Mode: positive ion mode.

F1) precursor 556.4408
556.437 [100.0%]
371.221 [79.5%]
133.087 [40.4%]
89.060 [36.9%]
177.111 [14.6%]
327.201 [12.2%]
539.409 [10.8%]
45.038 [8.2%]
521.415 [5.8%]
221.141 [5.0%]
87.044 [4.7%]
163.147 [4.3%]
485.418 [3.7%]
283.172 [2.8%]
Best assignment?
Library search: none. No formula scored well. Fragments with one fitting formula: 89.060 C4H9O2+, 87.044 C4H7O2+. Elutes at 7.8 min.

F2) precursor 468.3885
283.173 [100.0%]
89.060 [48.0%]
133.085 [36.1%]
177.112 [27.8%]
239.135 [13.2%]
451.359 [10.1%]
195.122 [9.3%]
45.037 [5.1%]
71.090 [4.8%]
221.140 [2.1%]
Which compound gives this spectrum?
Ion C24H54NO7+, likely [M+NH4]+ of C24H50O7; structure open. Likely class: Organooxygen compounds. (p = 0.97). Elutes at 7.9 min.
Possible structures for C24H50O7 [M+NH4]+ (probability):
0.45 Hexaethylene glycol monododecyl ether, CCCCCCCCCCCCOCCOCCOCCOCCOCCOCCO
0.04 CCCCCCCCCCC(C)OCCOCCOCCOCCOCCOCCO (in silico)
0.03 CCCCCCCC(CCCC)OCCOCCOCCOCCOCCOCCO
0.48 something else
Peak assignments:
195.122 = C8H19O5+

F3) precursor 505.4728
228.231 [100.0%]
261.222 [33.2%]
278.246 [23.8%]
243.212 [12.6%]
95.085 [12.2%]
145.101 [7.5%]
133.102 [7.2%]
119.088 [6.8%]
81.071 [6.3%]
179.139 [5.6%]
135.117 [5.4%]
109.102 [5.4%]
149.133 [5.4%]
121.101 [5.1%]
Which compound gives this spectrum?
Best ion formula, uncertain: C32H61N2O2+. (p = 0.68). Elutes at 8.0 min.
Possible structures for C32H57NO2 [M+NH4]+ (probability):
0.20 CCC=CCC=CCC=CCCCCCCCC(=O)NC(=O)CCCCCCCCCCCCC (in silico)
0.80 something else
Peak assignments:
81.071 = C6H9+
95.085 = C7H11+
109.102 = C8H13+
121.101 = C9H13+
133.102 = C10H13+
135.117 = C10H15+
145.101 = C11H13+
149.133 = C11H17+
228.231 = C14H30NO+
243.212 = C18H27+
261.222 = C18H29O+

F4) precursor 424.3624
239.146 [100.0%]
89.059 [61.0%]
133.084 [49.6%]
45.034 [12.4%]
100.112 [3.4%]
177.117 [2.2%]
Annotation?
Ion formula C22H50NO6+; adduct and structure open. This scan alone may not settle the call. Some main peaks are unassigned, so the spectrum may be mixed. Elutes at 7.9 min.

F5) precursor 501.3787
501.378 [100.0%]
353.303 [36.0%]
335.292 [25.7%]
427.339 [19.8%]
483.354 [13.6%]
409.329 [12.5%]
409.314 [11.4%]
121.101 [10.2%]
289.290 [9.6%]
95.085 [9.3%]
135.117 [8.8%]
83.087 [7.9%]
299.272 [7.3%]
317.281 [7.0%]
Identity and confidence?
Best ion formula, uncertain: C28H53O7+. (p = 0.58). Elutes at 7.9 min.
Peak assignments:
83.087 = C6H11+
95.085 = C7H11+
121.101 = C9H13+
135.117 = C10H15+
289.290 = C21H37+
353.303 = C22H41O3+ loss of C6H12O4
409.314 = C21H45O7+ loss of C7H8
409.329 = C25H45O4+ loss of C3H8O3
427.339 = C25H47O5+ loss of C3H6O2
501.378 = C28H53O7+ (precursor)

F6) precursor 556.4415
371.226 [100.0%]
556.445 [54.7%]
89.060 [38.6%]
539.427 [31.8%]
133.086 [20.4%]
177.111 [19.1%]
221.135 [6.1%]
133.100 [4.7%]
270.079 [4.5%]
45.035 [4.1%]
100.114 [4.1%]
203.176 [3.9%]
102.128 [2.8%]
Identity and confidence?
[M+NH4]+ of C28H58O9; probably Octaethylene glycol monododecyl ether, CCCCCCCCCCCCOCCOCCOCCOCCOCCOCCOCCOCCO or a near isomer. Likely class: Organooxygen compounds. This scan alone may not settle the call. (p = 0.70). Elutes at 7.9 min.
Possible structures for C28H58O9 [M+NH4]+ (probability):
0.70 Octaethylene glycol monododecyl ether, CCCCCCCCCCCCOCCOCCOCCOCCOCCOCCOCCOCCO
0.30 something else
Peak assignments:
89.060 = C4H9O2+
133.086 = C6H13O3+
371.226 = C16H35O9+ loss of C12H27N
556.445 = C28H62NO9+ (precursor)

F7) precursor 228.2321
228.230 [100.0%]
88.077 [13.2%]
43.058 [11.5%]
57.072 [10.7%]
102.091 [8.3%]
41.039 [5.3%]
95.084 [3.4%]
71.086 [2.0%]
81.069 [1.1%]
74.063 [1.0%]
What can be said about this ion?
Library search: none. No formula scored well. Fragments with one fitting formula: 88.077 C4H10NO+, 71.086 C5H11+, 41.039 C3H5+. Elutes at 7.9 min.

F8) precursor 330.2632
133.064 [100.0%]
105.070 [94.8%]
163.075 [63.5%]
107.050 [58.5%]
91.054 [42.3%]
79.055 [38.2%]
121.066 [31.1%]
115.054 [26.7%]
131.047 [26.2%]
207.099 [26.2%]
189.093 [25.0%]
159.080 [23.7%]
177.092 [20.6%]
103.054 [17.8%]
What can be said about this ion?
Best ion formula, uncertain: C18H36NO4+. (p = 0.77). Elutes at 8.0 min.
Peak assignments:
79.055 = C6H7+
91.054 = C7H7+
103.054 = C8H7+
105.070 = C8H9+
107.050 = C7H7O+
115.054 = C9H7+
121.066 = C8H9O+
133.064 = C9H9O+ loss of C9H27NO3
159.080 = C11H11O+ loss of C7H25NO3
163.075 = C10H11O2+ loss of C8H25NO2
177.092 = C11H13O2+ loss of C7H23NO2

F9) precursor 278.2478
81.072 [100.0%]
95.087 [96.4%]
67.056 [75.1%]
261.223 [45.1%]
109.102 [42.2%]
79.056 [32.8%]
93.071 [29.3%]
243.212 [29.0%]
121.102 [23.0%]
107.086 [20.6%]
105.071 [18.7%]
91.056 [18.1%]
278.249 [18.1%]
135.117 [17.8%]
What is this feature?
Ion formula C18H32NO+; adduct and structure open. Likely class: Fatty Acyls. (p = 0.98). Elutes at 8.0 min.
Peak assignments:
79.056 = C6H7+ loss of C12H25NO
91.056 = C7H7+ loss of C11H25NO
93.071 = C7H9+ loss of C11H23NO
95.087 = C7H11+ loss of C11H21NO
105.071 = C8H9+ loss of C10H23NO
107.086 = C8H11+ loss of C10H21NO
109.102 = C8H13+ loss of C10H19NO
121.102 = C9H13+ loss of C9H19NO
135.117 = C10H15+ loss of C8H17NO
243.212 = C18H27+ loss of H2O + NH3
261.223 = C18H29O+ loss of NH3
278.249 = C18H32NO+ (precursor)

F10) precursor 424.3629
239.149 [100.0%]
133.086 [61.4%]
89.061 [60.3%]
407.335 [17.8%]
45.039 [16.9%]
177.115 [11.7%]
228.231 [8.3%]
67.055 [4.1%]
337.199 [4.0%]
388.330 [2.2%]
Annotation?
[M+NH4]+ of C22H46O6; probably Laureth-5, CCCCCCCCCCCCOCCOCCOCCOCCOCCO or a near isomer. Likely class: Organooxygen compounds. (p = 0.75). Elutes at 8.0 min.
Possible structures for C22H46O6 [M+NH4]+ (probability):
0.47 Laureth-5, CCCCCCCCCCCCOCCOCCOCCOCCOCCO
0.17 CCCCCCCCCCC(C)OCCOCCOCCOCCOCCO
0.09 CCCCCCCCCC(CC)OCCOCCOCCOCCOCCO
0.04 CCCCCCCC(CCCC)OCCOCCOCCOCCOCCO
0.23 something else
Peak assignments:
67.055 = C5H7+
228.231 = C14H30NO+ loss of C8H20O5
239.149 = C10H23O6+ loss of C12H27N
407.335 = C22H47O6+ loss of NH3

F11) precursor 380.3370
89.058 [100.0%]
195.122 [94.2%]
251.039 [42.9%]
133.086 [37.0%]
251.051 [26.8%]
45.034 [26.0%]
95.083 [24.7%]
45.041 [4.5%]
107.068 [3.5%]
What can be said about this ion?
Ion formula C20H46NO5+; adduct and structure open. This scan alone may not settle the call. Elutes at 8.0 min.

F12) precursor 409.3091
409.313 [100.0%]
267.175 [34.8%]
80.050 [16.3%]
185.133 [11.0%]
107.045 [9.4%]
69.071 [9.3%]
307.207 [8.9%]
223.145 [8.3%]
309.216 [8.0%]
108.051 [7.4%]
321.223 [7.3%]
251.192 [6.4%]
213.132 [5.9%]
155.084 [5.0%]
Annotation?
Best ion formula, uncertain: C28H41O2+. This scan alone may not settle the call. (p = 0.70). Elutes at 7.9 min.
Peak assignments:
69.071 = C5H9+
155.084 = C12H11+
185.133 = C14H17+
267.175 = C19H23O+ loss of C9H18O
307.207 = C22H27O+ loss of C6H14O
321.223 = C23H29O+ loss of C5H12O
409.313 = C28H41O2+ (precursor)

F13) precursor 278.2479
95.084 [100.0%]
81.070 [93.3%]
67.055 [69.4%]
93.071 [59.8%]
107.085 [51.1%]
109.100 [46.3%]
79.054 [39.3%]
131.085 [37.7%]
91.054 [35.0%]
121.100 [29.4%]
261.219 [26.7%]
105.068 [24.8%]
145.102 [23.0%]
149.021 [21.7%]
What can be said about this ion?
Ion formula C18H32NO+; adduct and structure open. (p = 0.98). Elutes at 7.9 min.
Peak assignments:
67.055 = C5H7+
79.054 = C6H7+ loss of C12H25NO
81.070 = C6H9+ loss of C12H23NO
91.054 = C7H7+ loss of C11H25NO
93.071 = C7H9+ loss of C11H23NO
107.085 = C8H11+ loss of C10H21NO
121.100 = C9H13+ loss of C9H19NO
131.085 = C10H11+ loss of C8H21NO
145.102 = C11H13+ loss of C7H19NO

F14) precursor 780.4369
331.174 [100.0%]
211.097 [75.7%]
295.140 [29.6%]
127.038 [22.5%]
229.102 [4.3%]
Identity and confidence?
Ion C37H66NO16+, likely [M+NH4]+ of C37H62O16; structure open. (p = 0.87). Elutes at 7.9 min.
Possible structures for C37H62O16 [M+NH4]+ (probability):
0.13 CC(C)CC(=O)OC1C(CO)OC(OC2(CO)OC(CO)C(OC(=O)CC(C)C)C2OC(=O)CC(C)C)C(OC(=O)CC(C)C)C1OC(=O)CC(C)C
0.04 CC(C)CC(=O)OCC1OC(CO)(OC2OC(CO)C(OC(=O)CC(C)C)C(O)C2OC(=O)CC(C)C)C(OC(=O)CC(C)C)C1OC(=O)CC(C)C
0.04 CC(C)CC(=O)OCC1OC(COC(=O)CC(C)C)(OC2OC(CO)C(OC(=O)CC(C)C)C(OC(=O)CC(C)C)C2OC(=O)CC(C)C)C(O)C1O
0.79 something else
Peak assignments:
127.038 = C6H7O3+
211.097 = C11H15O4+
229.102 = C18H13+
295.140 = C12H23O8+
331.174 = C16H27O7+

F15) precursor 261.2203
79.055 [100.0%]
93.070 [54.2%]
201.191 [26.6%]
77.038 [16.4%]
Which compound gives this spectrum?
Ion C18H29O+, likely [M+H]+ of C18H28O; structure open. (p = 0.72). Elutes at 7.9 min.
Possible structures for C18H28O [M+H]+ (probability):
0.16 6-[5]-ladderane-1-hexanol, OCCCCCCC1CC2C1C1C3C4CCC4C3C21
0.04 O=CC1CCC2C(CCC3C4CCCC4CCC23)C1
0.80 something else
Peak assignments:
77.038 = C6H5+ loss of C12H24O
79.055 = C6H7+ loss of C12H22O
93.070 = C7H9+ loss of C11H20O

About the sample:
Source given for the study: unidentified soil organisms
Mass spectrometer: TripleTOF 5600
Study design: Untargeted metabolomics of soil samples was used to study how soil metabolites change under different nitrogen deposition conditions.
Method: positive mode, TripleTOF 5600
Material: soil
Dataset: Nitrogen deposition soil samples
Keywords: untargeted soil metabolomics
